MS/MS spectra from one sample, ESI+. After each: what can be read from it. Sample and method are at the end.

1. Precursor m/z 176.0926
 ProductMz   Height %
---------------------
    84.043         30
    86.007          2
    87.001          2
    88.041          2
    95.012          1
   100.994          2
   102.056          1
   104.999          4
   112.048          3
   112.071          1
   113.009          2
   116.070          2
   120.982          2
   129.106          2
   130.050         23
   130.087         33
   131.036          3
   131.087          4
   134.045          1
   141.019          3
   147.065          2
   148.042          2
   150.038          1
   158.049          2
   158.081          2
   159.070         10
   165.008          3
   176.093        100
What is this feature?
Ion C7H14NO4+, likely [M+H]+ of C7H13NO4; structure open. Class: Carboxylic acids and derivatives. This scan alone may not settle the call. Elutes at 0.4 min.
Annotated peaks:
- m/z 84.043 C4H6NO+ loss of C3H8O3
- m/z 95.012 C5H3O2+ loss of C2H11NO2
- m/z 116.070 C5H10NO2+ loss of C2H4O2
- m/z 130.050 C5H8NO3+ loss of C2H6O
- m/z 130.087 C6H12NO2+ loss of CH2O2
- m/z 134.045 C4H8NO4+ loss of C3H6
- m/z 147.065 C6H11O4+ loss of CH3N
- m/z 158.081 C7H12NO3+ loss of H2O
- m/z 176.093 precursor
Ranked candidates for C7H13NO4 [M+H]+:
- Poly(gamma-ethyl L-glutamate), CCOC(=O)CCC(N)C(=O)O (0.48)
- other (0.52)

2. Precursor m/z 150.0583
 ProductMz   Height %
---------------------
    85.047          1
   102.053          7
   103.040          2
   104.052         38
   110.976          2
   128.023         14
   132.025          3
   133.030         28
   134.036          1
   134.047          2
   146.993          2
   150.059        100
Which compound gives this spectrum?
[M+H]+ of C5H11NO2S, probably Methionine, CSCCC(N)C(=O)O. Class: Carboxylic acids and derivatives. This scan alone may not settle the call. Elutes at 0.4 min.
Annotated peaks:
- m/z 104.052 C4H10NS+ loss of CH2O2
- m/z 133.030 C5H9O2S+ loss of NH3
- m/z 150.059 precursor
Ranked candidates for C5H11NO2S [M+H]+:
- Methionine, CSCCC(N)C(=O)O (0.81)
- other (0.19)

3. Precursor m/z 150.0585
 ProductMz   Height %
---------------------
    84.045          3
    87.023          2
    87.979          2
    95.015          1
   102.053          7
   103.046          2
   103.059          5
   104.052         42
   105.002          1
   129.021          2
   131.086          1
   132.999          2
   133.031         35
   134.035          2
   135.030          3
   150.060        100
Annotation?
[M+H]+ of C5H11NO2S, probably Methionine, CSCCC(N)C(=O)O. Class: Carboxylic acids and derivatives. Elutes at 0.3 min.
Annotated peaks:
- m/z 84.045 C4H6NO+ loss of CH6OS
- m/z 104.052 C4H10NS+ loss of CH2O2
- m/z 133.031 C5H9O2S+ loss of NH3
- m/z 150.060 precursor
Ranked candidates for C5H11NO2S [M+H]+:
- Methionine, CSCCC(N)C(=O)O (0.90)
- other (0.10)

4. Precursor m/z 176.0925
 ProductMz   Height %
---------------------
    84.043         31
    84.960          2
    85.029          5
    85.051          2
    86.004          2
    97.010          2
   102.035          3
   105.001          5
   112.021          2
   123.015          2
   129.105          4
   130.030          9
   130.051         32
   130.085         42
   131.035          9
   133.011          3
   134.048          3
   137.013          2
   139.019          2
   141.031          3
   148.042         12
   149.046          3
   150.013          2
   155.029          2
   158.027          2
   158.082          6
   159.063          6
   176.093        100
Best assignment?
[M+H]+ of C7H13NO4; best candidate, uncertain: Poly(gamma-ethyl L-glutamate), CCOC(=O)CCC(N)C(=O)O. Class: Carboxylic acids and derivatives. Elutes at 0.4 min.
Annotated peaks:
- m/z 84.043 C4H6NO+ loss of C3H8O3
- m/z 85.029 C4H5O2+ loss of C3H9NO2
- m/z 130.051 C5H8NO3+ loss of C2H6O
- m/z 130.085 C6H12NO2+ loss of CH2O2
- m/z 131.035 C5H7O4+ loss of C2H7N
- m/z 158.082 C7H12NO3+ loss of H2O
- m/z 176.093 precursor
Ranked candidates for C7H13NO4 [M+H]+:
- Poly(gamma-ethyl L-glutamate), CCOC(=O)CCC(N)C(=O)O (0.51)
- other (0.49)

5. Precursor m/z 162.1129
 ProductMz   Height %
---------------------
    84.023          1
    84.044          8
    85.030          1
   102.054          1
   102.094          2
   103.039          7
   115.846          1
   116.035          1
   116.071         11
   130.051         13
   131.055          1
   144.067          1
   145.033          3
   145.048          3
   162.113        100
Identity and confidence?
Ion formula C7H16NO3+; adduct and structure open. Elutes at 0.3 min.
Annotated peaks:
- m/z 84.044 C4H6NO+ loss of C3H10O2
- m/z 85.030 C4H5O2+ loss of C3H11NO
- m/z 102.054 C4H8NO2+ loss of C3H8O
- m/z 103.039 C4H7O3+ loss of C3H9N
- m/z 116.071 C5H10NO2+ loss of C2H6O
- m/z 162.113 precursor

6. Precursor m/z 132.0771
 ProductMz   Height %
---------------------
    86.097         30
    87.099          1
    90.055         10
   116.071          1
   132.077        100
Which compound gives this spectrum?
Ion formula C4H10N3O2+; adduct and structure open. Elutes at 0.4 min.

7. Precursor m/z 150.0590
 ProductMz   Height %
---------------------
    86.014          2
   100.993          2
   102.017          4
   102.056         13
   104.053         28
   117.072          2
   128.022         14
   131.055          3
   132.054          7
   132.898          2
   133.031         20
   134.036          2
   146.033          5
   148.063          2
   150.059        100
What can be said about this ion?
[M+H]+ of C5H11NO2S, probably Methionine, CSCCC(N)C(=O)O. Class: Carboxylic acids and derivatives. This scan alone may not settle the call. Elutes at 0.4 min.
Annotated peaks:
- m/z 102.056 C4H8NO2+ loss of CH4S
- m/z 104.053 C4H10NS+ loss of CH2O2
- m/z 133.031 C5H9O2S+ loss of NH3
- m/z 150.059 precursor
Ranked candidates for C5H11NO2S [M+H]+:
- Methionine, CSCCC(N)C(=O)O (0.82)
- other (0.18)

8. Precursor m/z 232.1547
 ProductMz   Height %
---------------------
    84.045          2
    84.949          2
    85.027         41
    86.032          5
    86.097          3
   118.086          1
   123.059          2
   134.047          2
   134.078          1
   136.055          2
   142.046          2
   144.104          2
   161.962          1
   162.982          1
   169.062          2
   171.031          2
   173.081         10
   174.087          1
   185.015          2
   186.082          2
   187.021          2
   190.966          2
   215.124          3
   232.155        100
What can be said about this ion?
Ion formula C11H22NO4+; adduct and structure open. Class: Fatty Acyls. This scan alone may not settle the call. Elutes at 0.4 min.
Annotated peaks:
- m/z 85.027 C4H5O2+
- m/z 86.097 C5H12N+
- m/z 173.081 C8H13O4+ loss of C3H9N
- m/z 232.155 precursor

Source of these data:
Organism or sample type: Mus musculus
Instrument: Bruker impact HD (Q-TOF)
Time: embryonic day 17.5
Material: fetal liver
Project: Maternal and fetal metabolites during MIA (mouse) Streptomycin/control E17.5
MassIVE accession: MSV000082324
